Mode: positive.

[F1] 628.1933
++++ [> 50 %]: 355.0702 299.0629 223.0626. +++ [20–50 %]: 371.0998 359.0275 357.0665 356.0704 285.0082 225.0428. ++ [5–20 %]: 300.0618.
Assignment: Reads as siloxane background ion. Confidence 0.95. tR 9.4 min.

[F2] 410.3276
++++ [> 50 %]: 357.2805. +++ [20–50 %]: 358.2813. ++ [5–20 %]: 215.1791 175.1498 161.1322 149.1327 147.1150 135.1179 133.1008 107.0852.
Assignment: Ion formula C24H44NO4+; adduct and structure open. This scan alone may not settle the call. tR 6.8 min.

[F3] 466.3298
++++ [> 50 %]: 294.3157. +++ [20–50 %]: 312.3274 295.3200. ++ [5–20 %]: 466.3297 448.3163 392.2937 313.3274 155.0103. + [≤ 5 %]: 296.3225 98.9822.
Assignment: C23H49NO6P+; most likely C23H48NO6P as [M+H]+. No structure assigned. This scan alone may not settle the call. Confidence 0.77. tR 7.8 min.
Annotated peaks: m/z 155.0103 C3H8O5P+; m/z 294.3157 C20H40N+; m/z 448.3163 C23H47NO5P+ loss of H2O; m/z 466.3297 precursor

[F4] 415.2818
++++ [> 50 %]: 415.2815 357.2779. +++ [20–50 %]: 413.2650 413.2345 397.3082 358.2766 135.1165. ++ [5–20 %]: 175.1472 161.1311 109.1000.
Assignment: Likely ChenoDeoxyCholic acid, CC(CCC(=O)O)C1CCC2C3C(O)CC4CC(O)CCC4(C)C3CCC12C or a close isomer (C24H40O4, [M+Na]+). Likely class: Steroids and steroid derivatives. Confidence 0.90. tR 6.7 min.
Annotated peaks: m/z 109.1000 C8H13+; m/z 135.1165 C10H15+; m/z 161.1311 C12H17+; m/z 175.1472 C13H19+; m/z 357.2779 C24H37O2+ loss of H3NaO2; m/z 415.2815 precursor
Chance of each structure for C24H40O4 [M+Na]+: Deoxycholic acid, CC(CCC(=O)O)C1CCC2C3CCC4CC(O)CCC4(C)C3CC(O)C12C: 0.30; ChenoDeoxyCholic acid, CC(CCC(=O)O)C1CCC2C3C(O)CC4CC(O)CCC4(C)C3CCC12C: 0.06; CC(CCC(=O)O)C1CCC2C3CCC4CC(O)CCC4(C)C3C(O)CC12C: 0.05; Hyodeoxycholic acid, CC(CCC(=O)O)C1CCC2C3CC(O)C4CC(O)CCC4(C)C3CCC12C: 0.03; not listed: 0.56

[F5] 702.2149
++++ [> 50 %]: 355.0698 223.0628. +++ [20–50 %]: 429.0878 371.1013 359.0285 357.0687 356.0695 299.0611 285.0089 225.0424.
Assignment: Reads as siloxane background ion. Confidence 0.95. tR 9.9 min.

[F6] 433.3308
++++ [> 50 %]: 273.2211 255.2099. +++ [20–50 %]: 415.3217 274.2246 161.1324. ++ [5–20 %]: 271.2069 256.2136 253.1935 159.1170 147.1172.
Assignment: [M+H]+ of C27H44O4; a weak lead is Barbourgenin, CC1C2C(CC3C4CCC5CC(O)CCC5(C)C4CCC32C)OC12CCC(CO)CO2 or something close to it. Confidence 0.50. tR 7.3 min.
Annotated peaks: m/z 147.1172 C11H15+; m/z 159.1170 C12H15+; m/z 161.1324 C12H17+; m/z 255.2099 C19H27+; m/z 273.2211 C19H29O+

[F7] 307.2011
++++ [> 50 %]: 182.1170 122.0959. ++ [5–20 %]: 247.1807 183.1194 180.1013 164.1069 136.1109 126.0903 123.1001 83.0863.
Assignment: Best ion formula, uncertain: C17H27N2O3+. Confidence 0.51. tR 5.2 min.
Annotated peaks: m/z 122.0959 C8H12N+; m/z 126.0903 C7H12NO+; m/z 136.1109 C9H14N+; m/z 164.1069 C10H14NO+; m/z 180.1013 C10H14NO2+; m/z 182.1170 C10H16NO2+; m/z 247.1807 C15H23N2O+ loss of C2H4O2

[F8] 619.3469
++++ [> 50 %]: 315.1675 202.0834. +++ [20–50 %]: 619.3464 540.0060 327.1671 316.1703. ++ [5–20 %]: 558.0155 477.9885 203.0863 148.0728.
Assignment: [M+Na]+ of C33H48N4O6, probably Stercobilinogen, CCC1C(=O)NC(Cc2[nH]c(Cc3[nH]c(CC4NC(=O)C(C)C4CC)c(C)c3CCC(=O)O)c(CCC(=O)O)c2C)C1C. Confidence 0.71. tR 6.1 min.
Annotated peaks: m/z 148.0728 C7H11NNaO+; m/z 202.0834 C10H13NNaO2+; m/z 619.3464 precursor
Chance of each structure for C33H48N4O6 [M+Na]+: Stercobilinogen, CCC1C(=O)NC(Cc2[nH]c(Cc3[nH]c(CC4NC(=O)C(C)C4CC)c(C)c3CCC(=O)O)c(CCC(=O)O)c2C)C1C: 0.71; not listed: 0.29

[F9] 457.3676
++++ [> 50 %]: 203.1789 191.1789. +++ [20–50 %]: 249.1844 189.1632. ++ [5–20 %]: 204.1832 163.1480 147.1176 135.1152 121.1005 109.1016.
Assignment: [M+H]+ of C30H48O3; a weak lead is Oleanolic acid, CC1(C)CCC2(C(=O)O)CCC3(C)C(=CCC4C5(C)CCC(O)C(C)(C)C5CCC43C)C2C1 or something close to it. Likely class: Prenol lipids. Confidence 0.68. tR 8.2 min.
Annotated peaks: m/z 109.1016 C8H13+; m/z 121.1005 C9H13+; m/z 163.1480 C12H19+; m/z 189.1632 C14H21+; m/z 191.1789 C14H23+; m/z 203.1789 C15H23+; m/z 249.1844 C16H25O2+
Chance of each structure for C30H48O3 [M+H]+: Oleanolic acid, CC1(C)CCC2(C(=O)O)CCC3(C)C(=CCC4C5(C)CCC(O)C(C)(C)C5CCC43C)C2C1: 0.21; Ursolic acid, CC1CCC2(C(=O)O)CCC3(C)C(=CCC4C5(C)CCC(O)C(C)(C)C5CCC43C)C2C1C: 0.12; Katonic acid, CC1(C(=O)O)CCC2(C)CCC3(C)C(=CCC4C5(C)CCC(O)C(C)(C)C5CCC43C)C2C1: 0.07; Ursolic acid (Malol), CC1CC(C(=O)O)C2CCC3(C)C(=CCC4C5(C)CCC(O)C(C)(C)C5CCC43C)C2C1C: 0.05; Oleanolic Acid (Caryophyllin), CC1(C)CC(C(=O)O)C2CCC3(C)C(=CCC4C5(C)CCC(O)C(C)(C)C5CCC43C)C2C1: 0.05; not listed: 0.50

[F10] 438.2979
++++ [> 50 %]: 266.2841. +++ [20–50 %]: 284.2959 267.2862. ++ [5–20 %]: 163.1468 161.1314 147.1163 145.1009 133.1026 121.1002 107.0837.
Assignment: Likely the lipid LPE O-16:1 (C21H44NO6P, [M+H]+). Confidence 0.76. tR 7.2 min.
Annotated peaks: m/z 121.1002 C9H13+; m/z 145.1009 C11H13+; m/z 147.1163 C11H15+; m/z 161.1314 C12H17+; m/z 163.1468 C12H19+; m/z 266.2841 C18H36N+

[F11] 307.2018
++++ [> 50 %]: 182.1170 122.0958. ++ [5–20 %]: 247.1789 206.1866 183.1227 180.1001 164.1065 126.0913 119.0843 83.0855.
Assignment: Best ion formula, uncertain: C17H27N2O3+. Confidence 0.51. tR 5.3 min.
Annotated peaks: m/z 83.0855 C6H11+; m/z 119.0843 C9H11+; m/z 122.0958 C8H12N+; m/z 126.0913 C7H12NO+; m/z 164.1065 C10H14NO+; m/z 182.1170 C10H16NO2+; m/z 247.1789 C15H23N2O+ loss of C2H4O2

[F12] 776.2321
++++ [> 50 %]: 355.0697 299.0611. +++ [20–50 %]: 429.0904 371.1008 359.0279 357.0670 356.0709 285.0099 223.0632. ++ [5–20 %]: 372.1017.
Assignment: Reads as siloxane background ion. Confidence 0.95. tR 10.4 min.

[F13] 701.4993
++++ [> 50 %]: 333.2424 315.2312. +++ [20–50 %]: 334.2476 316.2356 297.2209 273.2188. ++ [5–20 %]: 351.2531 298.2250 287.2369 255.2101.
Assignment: Best ion formula, uncertain: C42H69O8+. Likely class: Steroids and steroid derivatives. Confidence 0.78. tR 5.8 min.
Annotated peaks: m/z 255.2101 C19H27+; m/z 273.2188 C19H29O+; m/z 287.2369 C20H31O+; m/z 297.2209 C21H29O+; m/z 315.2312 C21H31O2+; m/z 333.2424 C21H33O3+; m/z 351.2531 C21H35O4+

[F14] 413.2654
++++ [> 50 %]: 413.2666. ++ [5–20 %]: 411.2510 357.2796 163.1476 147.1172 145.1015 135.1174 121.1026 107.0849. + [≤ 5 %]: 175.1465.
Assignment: C24H38NaO4+; most likely C24H38O4 as [M+Na]+. No structure assigned. Likely class: Steroids and steroid derivatives. Confidence 0.79. tR 6.4 min.
Annotated peaks: m/z 107.0849 C8H11+; m/z 145.1015 C11H13+; m/z 147.1172 C11H15+; m/z 163.1476 C12H19+; m/z 175.1465 C13H19+; m/z 413.2666 precursor
Chance of each structure for C24H38O4 [M+Na]+: Apocholic acid, CC(CCC(=O)O)C1CCC2=C3CCC4CC(O)CCC4(C)C3CC(O)C21C: 0.27; 3beta,6beta-Dihydroxychol-4-en-24-oic Acid, CC(CCC(=O)O)C1CCC2C3CC(O)C4=CC(O)CCC4(C)C3CCC12C: 0.08; 3beta,7beta-Dihydroxychol-5-en-24-oic Acid, CC(CCC(=O)O)C1CCC2C3C(O)C=C4CC(O)CCC4(C)C3CCC12C: 0.07; 3beta,7alpha-Dihydroxychol-4-en-24-oic Acid, CC(CCC(=O)O)C1CCC2C3C(O)CC4=CC(O)CCC4(C)C3CCC12C: 0.05; 3alpha,7alpha-Dihydroxy-5beta-chol-16-en-24-oic Acid, CC(CCC(=O)O)C1=CCC2C3C(O)CC4CC(O)CCC4(C)C3CCC12C: 0.04; not listed: 0.49

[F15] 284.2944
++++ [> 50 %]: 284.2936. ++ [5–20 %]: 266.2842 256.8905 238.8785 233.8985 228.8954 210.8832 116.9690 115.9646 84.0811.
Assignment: C18H38NO+; most likely C18H37NO as [M+H]+. No structure assigned. tR 9.7 min.

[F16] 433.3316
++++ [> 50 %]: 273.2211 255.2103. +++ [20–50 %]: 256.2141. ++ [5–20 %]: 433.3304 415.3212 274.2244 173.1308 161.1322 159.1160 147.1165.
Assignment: [M+H]+ of C27H44O4; a weak lead is Barbourgenin, CC1C2C(CC3C4CCC5CC(O)CCC5(C)C4CCC32C)OC12CCC(CO)CO2 or something close to it. Confidence 0.50. tR 7.6 min.
Annotated peaks: m/z 147.1165 C11H15+; m/z 159.1160 C12H15+; m/z 161.1322 C12H17+; m/z 173.1308 C13H17+; m/z 255.2103 C19H27+; m/z 273.2211 C19H29O+; m/z 415.3212 C27H43O3+ loss of H2O; m/z 433.3304 precursor

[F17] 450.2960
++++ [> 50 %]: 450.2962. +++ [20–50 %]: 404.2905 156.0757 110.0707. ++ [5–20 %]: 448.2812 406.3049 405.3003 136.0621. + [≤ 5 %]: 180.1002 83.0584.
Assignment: Best ion formula, uncertain: C24H40N3O5+. This scan alone may not settle the call. Confidence 0.75. tR 5.0 min.
Annotated peaks: m/z 110.0707 C5H8N3+; m/z 136.0621 C7H8N2O+•; m/z 156.0757 C6H10N3O2+; m/z 180.1002 C10H14NO2+; m/z 404.2905 C23H38N3O3+ loss of CH2O2; m/z 406.3049 C23H40N3O3+ loss of CO2; m/z 450.2962 precursor

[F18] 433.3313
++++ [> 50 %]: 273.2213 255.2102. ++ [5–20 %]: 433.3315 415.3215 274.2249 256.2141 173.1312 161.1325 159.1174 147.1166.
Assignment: [M+H]+ of C27H44O4; a weak lead is Barbourgenin, CC1C2C(CC3C4CCC5CC(O)CCC5(C)C4CCC32C)OC12CCC(CO)CO2 or something close to it. Confidence 0.50. tR 7.7 min.
Annotated peaks: m/z 147.1166 C11H15+; m/z 161.1325 C12H17+; m/z 173.1312 C13H17+; m/z 255.2102 C19H27+; m/z 273.2213 C19H29O+; m/z 415.3215 C27H43O3+ loss of H2O; m/z 433.3315 precursor

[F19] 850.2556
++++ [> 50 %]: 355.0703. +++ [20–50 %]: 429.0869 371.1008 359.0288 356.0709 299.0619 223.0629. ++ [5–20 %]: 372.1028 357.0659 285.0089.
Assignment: Reads as siloxane background ion. Confidence 0.95. tR 10.8 min.

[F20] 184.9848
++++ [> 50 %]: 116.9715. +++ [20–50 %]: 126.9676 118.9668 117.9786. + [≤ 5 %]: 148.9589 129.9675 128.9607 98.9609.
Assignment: Reads as inorganic or metal-containing ion. Confidence 0.80. tR 11.2 min.

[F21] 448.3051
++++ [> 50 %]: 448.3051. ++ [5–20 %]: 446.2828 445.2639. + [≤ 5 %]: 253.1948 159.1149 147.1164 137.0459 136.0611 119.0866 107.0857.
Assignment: Best ion formula, uncertain: C26H42NO5+. tR 5.4 min.

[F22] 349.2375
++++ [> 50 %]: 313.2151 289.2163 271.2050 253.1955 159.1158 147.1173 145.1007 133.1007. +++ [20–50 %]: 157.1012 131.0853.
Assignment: [M+H]+ of C21H32O4; best candidate, uncertain: CC(=O)C1(O)CCC2C3CCC4CC(O)CCC4(C)C3C(=O)CC21C. Likely class: Steroids and steroid derivatives. Confidence 0.51. tR 5.1 min.
Annotated peaks: m/z 131.0853 C10H11+; m/z 133.1007 C10H13+; m/z 145.1007 C11H13+; m/z 157.1012 C12H13+; m/z 159.1158 C12H15+; m/z 253.1955 C19H25+ loss of C2H8O4; m/z 271.2050 C19H27O+ loss of C2H6O3; m/z 289.2163 C19H29O2+ loss of C2H4O2; m/z 313.2151 C21H29O2+ loss of 2 H2O
Chance of each structure for C21H32O4 [M+H]+: CC(=O)C1(O)CCC2C3CCC4CC(O)CCC4(C)C3C(=O)CC21C: 0.51; CC(=O)C1(O)CCC2C3CC(=O)C4CC(O)CCC4(C)C3CCC21C: 0.15; CC12CCC(=O)CC1CCC1C2CCC2(C)C1CCC2(O)CC(=O)O: 0.09; not listed: 0.25

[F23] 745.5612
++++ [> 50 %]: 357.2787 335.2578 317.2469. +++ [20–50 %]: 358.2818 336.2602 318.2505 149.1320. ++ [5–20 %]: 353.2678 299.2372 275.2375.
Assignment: Fragments with one fitting formula: 149.1320 C11H17+. No formula scored well. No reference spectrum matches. tR 6.2 min.

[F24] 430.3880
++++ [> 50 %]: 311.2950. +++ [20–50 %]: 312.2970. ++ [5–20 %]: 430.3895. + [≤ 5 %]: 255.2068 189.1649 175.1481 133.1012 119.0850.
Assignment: Best ion formula, uncertain: C25H52NO4+. Confidence 0.50. tR 8.0 min.
Annotated peaks: m/z 311.2950 C20H39O2+; m/z 430.3895 precursor

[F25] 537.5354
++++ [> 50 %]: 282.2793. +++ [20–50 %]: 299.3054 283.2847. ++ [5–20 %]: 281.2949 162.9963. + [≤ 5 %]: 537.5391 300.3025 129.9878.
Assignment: [M+H]+ of C34H68N2O2; a weak lead is N-[2-(hexadecanoylamino)ethyl]hexadecanamide, CCCCCCCCCCCCCCCC(=O)NCCNC(=O)CCCCCCCCCCCCCCC or something close to it. Likely class: Fatty Acyls. Confidence 0.68. tR 12.0 min.
Annotated peaks: m/z 281.2949 C18H37N2+; m/z 282.2793 C18H36NO+; m/z 299.3054 C18H39N2O+; m/z 537.5391 precursor
Chance of each structure for C34H68N2O2 [M+H]+: N-[2-(hexadecanoylamino)ethyl]hexadecanamide, CCCCCCCCCCCCCCCC(=O)NCCNC(=O)CCCCCCCCCCCCCCC: 0.68; not listed: 0.32

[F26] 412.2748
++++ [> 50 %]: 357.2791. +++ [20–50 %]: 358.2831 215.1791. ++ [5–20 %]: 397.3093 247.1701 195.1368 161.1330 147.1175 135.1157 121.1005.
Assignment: Fragments with one fitting formula: 135.1157 C10H15+, 121.1005 C9H13+. No formula scored well. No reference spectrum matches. tR 6.7 min.

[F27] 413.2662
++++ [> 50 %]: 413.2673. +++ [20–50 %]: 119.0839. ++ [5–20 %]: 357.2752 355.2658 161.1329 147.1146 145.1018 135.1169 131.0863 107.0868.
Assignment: Best ion formula, uncertain: C24H38NaO4+. tR 6.5 min.

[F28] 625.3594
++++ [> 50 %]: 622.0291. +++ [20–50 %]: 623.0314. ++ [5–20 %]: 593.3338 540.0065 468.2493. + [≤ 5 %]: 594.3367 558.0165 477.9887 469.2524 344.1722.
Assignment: Best ion formula, uncertain: C34H49N4O7+. This scan alone may not settle the call. Some main peaks are unassigned, so the spectrum may be mixed. tR 5.0 min.

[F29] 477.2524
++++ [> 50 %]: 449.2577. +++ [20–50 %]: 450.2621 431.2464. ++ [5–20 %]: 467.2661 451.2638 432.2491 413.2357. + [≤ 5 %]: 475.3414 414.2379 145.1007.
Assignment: Neutral losses: CO to 449.2577, CH2O2 to 431.2464, CH2O2 + H2O to 413.2357. No formula scored well. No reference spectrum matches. tR 6.1 min.

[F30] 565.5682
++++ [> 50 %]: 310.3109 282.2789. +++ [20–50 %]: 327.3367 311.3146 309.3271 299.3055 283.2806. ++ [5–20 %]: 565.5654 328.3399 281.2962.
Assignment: Likely N-[2-(hexadecanoylamino)ethyl]octadecanamide, CCCCCCCCCCCCCCCCCC(=O)NCCNC(=O)CCCCCCCCCCCCCCC or a close isomer (C36H72N2O2, [M+H]+). Likely class: Fatty Acyls. Confidence 0.73. tR 10.8 min.
Annotated peaks: m/z 282.2789 C18H36NO+; m/z 299.3055 C18H39N2O+; m/z 309.3271 C20H41N2+; m/z 310.3109 C20H40NO+; m/z 327.3367 C20H43N2O+; m/z 565.5654 precursor
Chance of each structure for C36H72N2O2 [M+H]+: N-[2-(hexadecanoylamino)ethyl]octadecanamide, CCCCCCCCCCCCCCCCCC(=O)NCCNC(=O)CCCCCCCCCCCCCCC: 0.73; not listed: 0.27

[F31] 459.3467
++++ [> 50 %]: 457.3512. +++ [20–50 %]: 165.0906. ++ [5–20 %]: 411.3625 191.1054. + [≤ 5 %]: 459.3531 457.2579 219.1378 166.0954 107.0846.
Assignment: Best ion formula, uncertain: C29H47O4+. This scan alone may not settle the call. Some main peaks are unassigned, so the spectrum may be mixed. tR 8.5 min.

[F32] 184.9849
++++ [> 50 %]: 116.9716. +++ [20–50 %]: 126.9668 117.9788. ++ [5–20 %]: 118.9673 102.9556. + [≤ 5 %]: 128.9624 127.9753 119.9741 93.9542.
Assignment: Reads as inorganic or metal-containing ion. Confidence 0.80. tR 11.7 min.

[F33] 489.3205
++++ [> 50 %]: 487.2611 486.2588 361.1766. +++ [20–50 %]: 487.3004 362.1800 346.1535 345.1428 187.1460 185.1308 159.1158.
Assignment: Best ion formula, uncertain: C29H45O6+. Some main peaks are unassigned, so the spectrum may be mixed. tR 5.5 min.

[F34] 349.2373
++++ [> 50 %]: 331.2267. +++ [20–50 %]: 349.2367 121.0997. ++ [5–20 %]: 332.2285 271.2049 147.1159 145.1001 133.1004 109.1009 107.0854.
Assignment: Ion formula C21H33O4+; adduct and structure open. This scan alone may not settle the call. Confidence 0.98. tR 6.1 min.
Annotated peaks: m/z 107.0854 C8H11+; m/z 109.1009 C8H13+; m/z 133.1004 C10H13+; m/z 145.1001 C11H13+; m/z 147.1159 C11H15+; m/z 271.2049 C19H27O+ loss of C2H6O3; m/z 331.2267 C21H31O3+ loss of H2O; m/z 349.2367 precursor
Chance of each structure for C21H32O4 [M+H]+: CC(=O)C1(O)CCC2C3CCC4CC(O)CCC4(C)C3C(=O)CC21C: 0.42; not listed: 0.58

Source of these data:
Source: Rattus norvegicus
MS platform: impact
Material: cecal content
Method: C18 reversed-phase UHPLC, positive mode, Bruker maXis Impact
MassIVE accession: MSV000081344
